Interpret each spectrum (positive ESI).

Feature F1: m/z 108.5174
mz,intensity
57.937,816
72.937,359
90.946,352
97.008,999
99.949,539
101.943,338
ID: Reads as inorganic or metal-containing ion. (p = 0.80). Retention 794 s.

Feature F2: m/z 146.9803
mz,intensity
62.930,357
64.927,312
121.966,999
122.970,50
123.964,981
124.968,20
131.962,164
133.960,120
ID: Reads as inorganic or metal-containing ion. (p = 0.80). Retention 789 s.

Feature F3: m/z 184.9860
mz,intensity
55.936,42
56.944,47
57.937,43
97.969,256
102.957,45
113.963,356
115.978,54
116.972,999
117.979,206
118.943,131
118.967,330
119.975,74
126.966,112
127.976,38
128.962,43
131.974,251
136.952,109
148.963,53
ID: Reads as inorganic or metal-containing ion. (p = 0.80). Retention 796 s.

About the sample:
Source given for the study: food metagenome
Mass spectrometer: maXis
Sample metadata: material: Brussels_sprouts_cooked_from_fresh_fat_added_in_cooking; method: C18 reverse phase UHPLC, ESI positive, Bruker maXis impact HD; setting: solid material, frozen; food category: food_source_plant; extract: ethanol-water (19:1)
Title: GFOP - Food - Beverage - Data set 1
Keywords: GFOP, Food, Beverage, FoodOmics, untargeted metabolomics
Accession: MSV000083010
